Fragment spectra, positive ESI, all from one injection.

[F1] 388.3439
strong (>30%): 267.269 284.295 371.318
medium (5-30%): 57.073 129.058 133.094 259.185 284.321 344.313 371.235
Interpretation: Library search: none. Formula candidates: C22H46NO4+ (score 0.63, explains 51%). Assuming C22H46NO4+: peaks explained: 371.318 C22H43O4+, 284.295 C18H38NO+, 267.269 C18H35O+. Mass differences fit NH3 to 371.318. Eluted at 326 s.

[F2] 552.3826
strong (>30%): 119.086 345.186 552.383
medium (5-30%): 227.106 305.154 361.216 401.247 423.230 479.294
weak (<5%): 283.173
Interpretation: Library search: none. Formula candidates: C30H54N3O4S+ (score 0.48, explains 89%); C38H50NO2+ (score 0.43, explains 81%). Low-mass fragments fit 119.086 C9H11+. Eluted at 332 s.

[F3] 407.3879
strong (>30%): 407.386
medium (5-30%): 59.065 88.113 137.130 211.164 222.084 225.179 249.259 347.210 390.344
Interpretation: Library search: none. Formula: undetermined. Low-mass fragments fit 88.113 C5H14N+. Eluted at 339 s.

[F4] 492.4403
strong (>30%): 102.128
medium (5-30%): 363.169 419.238 429.375 [C29H49O2+ (loss of C2H9NO)] 475.303
weak (<5%): 307.108
Interpretation: Best ion formula, uncertain: C31H58NO3+. A better scan would help confirm this. Eluted at 329 s.

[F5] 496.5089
strong (>30%): 479.483 [C32H63O2+ (loss of NH3)]
medium (5-30%): 184.072 496.506 [C32H66NO2+ (precursor)]
weak (<5%): 123.117 [C9H15+]
Interpretation: Best ion formula, uncertain: C32H66NO2+. A better scan would help confirm this. Eluted at 342 s.

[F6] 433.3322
strong (>30%): 149.024 [C8H5O3+] 433.333 [C27H45O4+ (precursor)]
medium (5-30%): 57.073 71.088 85.103 141.165 275.172 289.177
weak (<5%): 99.120 127.147
Interpretation: Ion C27H45O4+, likely [M+H]+ of C27H44O4; structure open. A better scan would help confirm this. Eluted at 311 s.

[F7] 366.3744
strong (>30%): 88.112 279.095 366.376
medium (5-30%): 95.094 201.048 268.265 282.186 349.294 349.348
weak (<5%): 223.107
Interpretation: Best ion formula, uncertain: C24H48NO+. Eluted at 326 s.

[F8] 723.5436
strong (>30%): 723.541 [C39H77N2NaO6P+ (precursor)]
medium (5-30%): 540.475 [C34H63NNaO2+] 664.467 [C36H68NNaO6P+ (loss of C3H9N)]
Interpretation: A weak lead: SM 34:2;O2, C39H77N2O6P, [M+Na]+. Eluted at 320 s.

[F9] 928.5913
strong (>30%): 651.534
medium (5-30%): 911.567 [C49H84O13P+ (loss of NH3)] 928.590 [C49H87NO13P+ (precursor)]
Interpretation: A weak lead: PI 40:6, C49H83O13P, [M+NH4]+. Eluted at 341 s.

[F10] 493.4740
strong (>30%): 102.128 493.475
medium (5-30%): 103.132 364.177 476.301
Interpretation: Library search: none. Formula candidates: C31H61N2O2+ (score 0.41, explains 33%). Low-mass fragments fit 102.128 C6H16N+. Eluted at 331 s.

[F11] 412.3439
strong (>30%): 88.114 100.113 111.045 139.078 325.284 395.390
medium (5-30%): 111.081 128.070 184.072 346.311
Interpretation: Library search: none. Formula: undetermined. Low-mass fragments fit 111.081 C7H11O+, 100.113 C6H14N+. Eluted at 308 s.

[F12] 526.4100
strong (>30%): 253.143 [C14H21O4+] 509.386 [C30H53O6+ (loss of NH3)] 526.411 [C30H56NO6+ (precursor)]
medium (5-30%): 83.087 [C6H11+] 88.112 [C5H14N+] 161.136 239.235 491.469 491.485 509.496
Interpretation: Best ion formula, uncertain: C30H56NO6+. Eluted at 319 s.

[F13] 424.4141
strong (>30%): 407.389 [C27H51O2+ (loss of NH3)]
medium (5-30%): 239.150 368.233 424.420 [C27H54NO2+ (precursor)]
weak (<5%): 281.249 [C18H33O2+] 366.240 407.331
Interpretation: Best ion formula, uncertain: C27H54NO2+. A better scan would help confirm this. Eluted at 336 s.

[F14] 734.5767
strong (>30%): 554.513 572.528 734.567
medium (5-30%): 264.272 282.280 536.501
weak (<5%): 184.069 300.303 609.253
Interpretation: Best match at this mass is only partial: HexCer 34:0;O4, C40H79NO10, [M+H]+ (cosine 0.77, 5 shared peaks). Formula: undetermined. Mass differences fit C6H10O5 to 572.528, C6H12O6 to 554.513. Eluted at 339 s.

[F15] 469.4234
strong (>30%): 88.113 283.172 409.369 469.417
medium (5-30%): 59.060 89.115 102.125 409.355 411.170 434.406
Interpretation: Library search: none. Formula: undetermined. Low-mass fragments fit 88.113 C5H14N+, 59.060 C2H7N2+. Eluted at 303 s.

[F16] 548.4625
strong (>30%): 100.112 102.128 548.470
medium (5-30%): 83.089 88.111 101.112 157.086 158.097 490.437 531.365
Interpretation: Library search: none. Formula: undetermined. Low-mass fragments fit 158.097 C11H12N+, 102.128 C6H16N+, 100.112 C6H14N+. Eluted at 327 s.

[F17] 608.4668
strong (>30%): 184.073 [C5H15NO4P+] 608.468 [C32H67NO7P+ (precursor)]
medium (5-30%): 590.456 [C32H65NO6P+ (loss of H2O)]
weak (<5%): 548.385 591.476
Interpretation: Probably LPC 24:0, C32H66NO7P, as [M+H]+. Eluted at 304 s.

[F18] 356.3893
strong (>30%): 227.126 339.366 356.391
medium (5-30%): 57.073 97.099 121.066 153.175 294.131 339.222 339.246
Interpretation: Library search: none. Formula: undetermined. Low-mass fragments fit 121.066 C8H9O+. Eluted at 346 s.

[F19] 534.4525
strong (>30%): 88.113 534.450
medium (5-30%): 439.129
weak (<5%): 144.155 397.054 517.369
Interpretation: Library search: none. Formula candidates: C33H60NO4+ (score 0.15, explains 30%). Low-mass fragments fit 88.113 C5H14N+. Eluted at 324 s.

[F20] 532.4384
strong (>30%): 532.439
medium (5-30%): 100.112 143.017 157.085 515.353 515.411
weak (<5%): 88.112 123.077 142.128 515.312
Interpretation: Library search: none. Formula: undetermined. Mass differences fit NH3 to 515.411. Low-mass fragments fit 100.112 C6H14N+, 88.112 C5H14N+. Eluted at 303 s.

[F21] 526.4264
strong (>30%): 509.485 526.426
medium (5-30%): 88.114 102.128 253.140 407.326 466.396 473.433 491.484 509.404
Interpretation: Best ion formula, uncertain: C34H56NO3+. Eluted at 306 s.

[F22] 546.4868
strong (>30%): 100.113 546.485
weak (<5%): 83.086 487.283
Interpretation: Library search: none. Formula candidates: C35H64NO3+ (score 0.69, explains 46%). The first would be C35H63NO3 as [M+H]+. Assuming C35H64NO3+: main product ions: 100.113 C6H14N+, 83.086 C6H11+. Eluted at 325 s.

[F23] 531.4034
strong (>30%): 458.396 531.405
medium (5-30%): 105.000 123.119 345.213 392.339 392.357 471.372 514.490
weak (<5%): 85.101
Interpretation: Best ion formula, uncertain: C31H56NaO5+. This ion alone may not settle the call. Eluted at 342 s.

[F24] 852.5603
strong (>30%): 575.503 [C37H67O4+]
medium (5-30%): 835.531 [C43H80O13P+ (loss of NH3)] 852.558 [C43H83NO13P+ (precursor)]
Interpretation: Ion C43H83NO13P+, likely [M+NH4]+ of C43H79O13P; structure open. Eluted at 307 s.

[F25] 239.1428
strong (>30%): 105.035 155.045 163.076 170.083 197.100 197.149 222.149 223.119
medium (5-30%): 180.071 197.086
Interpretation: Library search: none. Formula: undetermined. Mass differences fit C3H9N to 180.071. Eluted at 305 s.

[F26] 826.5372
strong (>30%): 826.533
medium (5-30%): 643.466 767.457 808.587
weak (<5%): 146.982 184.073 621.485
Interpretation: Composition C46H78NNaO8P+; not identified further. Eluted at 335 s.

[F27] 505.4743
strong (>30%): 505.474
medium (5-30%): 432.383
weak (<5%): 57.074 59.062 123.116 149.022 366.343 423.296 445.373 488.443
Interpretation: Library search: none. Formula candidates: C32H61N2O2+ (score 0.35, explains 37%). Low-mass fragments fit 123.116 C9H15+. Eluted at 314 s.

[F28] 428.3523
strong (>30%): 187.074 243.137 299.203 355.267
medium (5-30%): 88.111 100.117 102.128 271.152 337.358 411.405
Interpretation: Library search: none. Formula: undetermined. Low-mass fragments fit 102.128 C6H16N+. Eluted at 333 s.

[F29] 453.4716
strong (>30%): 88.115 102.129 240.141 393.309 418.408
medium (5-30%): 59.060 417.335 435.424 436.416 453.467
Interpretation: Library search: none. Formula: undetermined. Low-mass fragments fit 102.129 C6H16N+, 59.060 C2H7N2+. Eluted at 311 s.

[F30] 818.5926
strong (>30%): 184.074 [C5H15NO4P+] 784.585 800.580 [C44H83NO9P+ (loss of H2O)] 818.591 [C44H85NO10P+ (precursor)]
medium (5-30%): 782.568 [C44H81NO8P+ (loss of 2 H2O)]
weak (<5%): 730.503 [C39H73NO9P+ (loss of C5H12O)]
Interpretation: A weak lead: PC 36:2;O2, C44H84NO10P, [M+H]+. Eluted at 308 s.

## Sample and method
Sample origin: Mus musculus
Enos background: +/+
Material: plasma
Genotype: db/db
Health: diabetic
Data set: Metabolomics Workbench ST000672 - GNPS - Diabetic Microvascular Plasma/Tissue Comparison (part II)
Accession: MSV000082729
